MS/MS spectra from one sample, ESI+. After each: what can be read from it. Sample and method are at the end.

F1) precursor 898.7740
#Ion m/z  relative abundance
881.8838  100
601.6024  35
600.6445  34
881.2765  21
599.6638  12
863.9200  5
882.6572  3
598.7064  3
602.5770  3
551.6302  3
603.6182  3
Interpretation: Tentative composition C57H102NO6+. What was isolated is the M+2 isotope of that ion. tR 68.8 min.

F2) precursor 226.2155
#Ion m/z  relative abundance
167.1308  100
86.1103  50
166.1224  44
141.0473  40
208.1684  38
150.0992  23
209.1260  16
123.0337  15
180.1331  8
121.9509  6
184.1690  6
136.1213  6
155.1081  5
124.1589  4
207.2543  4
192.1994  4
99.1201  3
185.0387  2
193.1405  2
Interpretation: Tentative composition C14H28NO+. Some main peaks are unassigned, so the spectrum may be mixed. tR 68.7 min.

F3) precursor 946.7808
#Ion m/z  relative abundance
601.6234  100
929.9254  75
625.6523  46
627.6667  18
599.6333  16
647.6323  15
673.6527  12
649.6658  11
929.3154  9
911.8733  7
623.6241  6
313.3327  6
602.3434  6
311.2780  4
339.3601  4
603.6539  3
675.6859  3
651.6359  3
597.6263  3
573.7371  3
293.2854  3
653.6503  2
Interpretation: Tentative composition C61H104NO6+. tR 69.1 min.

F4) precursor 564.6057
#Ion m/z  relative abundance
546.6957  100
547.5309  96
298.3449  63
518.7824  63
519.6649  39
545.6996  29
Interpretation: Tentative composition C38H78NO+. tR 69.1 min.

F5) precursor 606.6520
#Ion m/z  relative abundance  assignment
606.6541  100  C41H84NO+ precursor
284.2943  41  C18H38NO+
340.3567  38  C22H46NO+
300.3253  10  C19H42NO+
356.3878  8  C23H50NO+
312.3253  2  C20H42NO+
97.1010  2  C7H13+
326.3412  2
111.1167  1
95.0854  1
350.3770  1
270.2781  1
294.3146  1
109.1009  1
Interpretation: Tentative composition C41H84NO+. tR 68.5 min.
Possible structures for C41H83NO [M+H]+ (probability): CCCCCCCCCCCCCCCCCCCCCC(=O)NCCCCCCCCCCCCCCCCCCC (in silico) (7%) | CCCCCCCCCCCCCCCCCCCCCCCNC(=O)CCCCCCCCCCCCCCCCC (in silico) (5%) | not listed (88%)

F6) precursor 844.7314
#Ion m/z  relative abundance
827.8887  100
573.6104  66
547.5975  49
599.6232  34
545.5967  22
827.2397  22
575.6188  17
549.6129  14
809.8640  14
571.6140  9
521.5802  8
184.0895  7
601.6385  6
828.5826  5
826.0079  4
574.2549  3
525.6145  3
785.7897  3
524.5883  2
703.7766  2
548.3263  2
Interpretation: Ion formula C53H98NO6+; adduct and structure open. A better scan would help confirm this. tR 68.7 min.

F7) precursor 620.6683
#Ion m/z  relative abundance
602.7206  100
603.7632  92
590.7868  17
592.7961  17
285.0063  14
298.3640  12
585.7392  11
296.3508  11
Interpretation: Tentative composition C42H86NO+. A better scan would help confirm this. tR 68.9 min.

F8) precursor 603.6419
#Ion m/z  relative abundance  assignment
109.1011  100  C8H13+
123.1166  95  C9H15+
95.0854  72  C7H11+
97.1011  52  C7H13+
137.1322  43  C10H17+
111.1167  41  C8H15+
151.1479  33  C11H19+
165.1635  25  C12H21+
121.1011  17  C9H13+
99.0804  17  C6H11O+
125.1323  15  C9H17+
135.1166  13  C10H15+
113.0958  10  C7H13O+
141.1272  10  C9H17O+
107.0854  10  C8H11+
93.0698  9  C7H9+
334.3463  8
149.1322  8  C11H17+
179.1793  8  C13H23+
127.1113  7  C8H15O+
169.1584  6  C11H21O+
335.3494  6
155.1427  6  C10H19O+
183.1741  6  C12H23O+
193.1948  6  C14H25+
225.2211  5  C15H29O+
586.6267  5
379.3920  4  C26H51O+
Interpretation: Tentative composition C42H83O+. tR 68.7 min.

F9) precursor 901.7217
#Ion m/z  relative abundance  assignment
901.7232  100  C57H98NaO6+ precursor
599.5020  96
621.4833  74
95.0854  58  C7H11+
109.1010  35  C8H13+
123.1164  27  C9H15+
263.2363  25  C18H31O+
600.5055  21
121.1009  20  C9H13+
93.0697  18  C7H9+
135.1164  16  C10H15+
184.0727  16  C9H12O4+•
107.0854  15  C8H11+
622.4873  15
133.1008  14  C10H13+
137.1321  12  C10H17+
161.1320  11  C12H17+
175.1477  11  C13H19+
147.1165  11  C11H15+
97.1010  10  C7H13+
149.1320  9  C11H17+
91.0540  9  C7H7+
163.1477  9  C12H19+
105.0698  8  C8H9+
119.0852  8  C9H11+
303.2283  7  C18H32NaO2+
245.2253  7  C18H29+
601.5192  5  C39H69O4+
Interpretation: Tentative composition C57H98NaO6+. tR 68.9 min.

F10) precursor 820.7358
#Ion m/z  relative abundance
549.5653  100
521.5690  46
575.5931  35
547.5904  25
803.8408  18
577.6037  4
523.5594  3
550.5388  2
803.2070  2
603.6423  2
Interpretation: Ion formula C51H98NO6+; adduct and structure open. A better scan would help confirm this. tR 69.2 min.

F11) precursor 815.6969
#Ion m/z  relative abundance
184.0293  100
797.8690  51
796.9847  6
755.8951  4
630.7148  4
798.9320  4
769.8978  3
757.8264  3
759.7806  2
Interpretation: Tentative composition C47H96N2O6P+. tR 68.7 min.

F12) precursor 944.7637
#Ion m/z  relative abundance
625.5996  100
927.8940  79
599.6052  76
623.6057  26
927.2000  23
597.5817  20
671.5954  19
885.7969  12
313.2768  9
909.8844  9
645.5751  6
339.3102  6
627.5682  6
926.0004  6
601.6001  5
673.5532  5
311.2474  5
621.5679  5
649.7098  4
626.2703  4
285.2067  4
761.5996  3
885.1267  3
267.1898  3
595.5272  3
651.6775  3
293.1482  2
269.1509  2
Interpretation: Tentative composition C61H102NO6+. A better scan would help confirm this. tR 68.6 min.

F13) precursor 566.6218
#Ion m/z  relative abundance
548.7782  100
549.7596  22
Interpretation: Ion formula C38H80NO+; adduct and structure open. A better scan would help confirm this. tR 69.4 min.

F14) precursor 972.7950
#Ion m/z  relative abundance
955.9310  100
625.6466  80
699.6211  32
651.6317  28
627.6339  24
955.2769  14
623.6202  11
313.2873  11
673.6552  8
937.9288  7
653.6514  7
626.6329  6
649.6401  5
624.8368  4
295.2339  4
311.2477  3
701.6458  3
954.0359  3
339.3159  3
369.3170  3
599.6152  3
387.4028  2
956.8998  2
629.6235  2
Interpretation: Tentative composition C63H106NO6+. A better scan would help confirm this. tR 69.2 min.

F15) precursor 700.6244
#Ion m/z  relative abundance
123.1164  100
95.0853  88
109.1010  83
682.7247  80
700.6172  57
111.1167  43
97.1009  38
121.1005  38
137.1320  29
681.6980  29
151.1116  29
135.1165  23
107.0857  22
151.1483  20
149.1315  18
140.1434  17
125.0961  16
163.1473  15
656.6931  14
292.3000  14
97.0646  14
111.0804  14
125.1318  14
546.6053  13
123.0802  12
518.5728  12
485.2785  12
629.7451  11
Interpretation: Fragments with one fitting formula: 163.1473 C12H19+, 151.1483 C11H19+, 151.1116 C10H15O+, 149.1315 C11H17+, 140.1434 C9H18N+, 137.1320 C10H17+, 135.1165 C10H15+, 125.1318 C9H17+, 125.0961 C8H13O+, 123.1164 C9H15+, 123.0802 C8H11O+, 121.1005 C9H13+, 111.1167 C8H15+, 111.0804 C7H11O+, 109.1010 C8H13+, 107.0857 C8H11+, 97.1009 C7H13+, 97.0646 C6H9O+, 95.0853 C7H11+. Tentative formulas, best first: C45H82NO4+ (84% of fragment height). tR 69.1 min.

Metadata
Organism or sample type: Homo sapiens
Mass spectrometer: LTQ Orbitrap Velos
Run details: method: lipidomics LC-MS/MS, HSST3 column, positive mode; treatment: mock infection (control); time: 24 h; material: primary lung fibroblasts
Data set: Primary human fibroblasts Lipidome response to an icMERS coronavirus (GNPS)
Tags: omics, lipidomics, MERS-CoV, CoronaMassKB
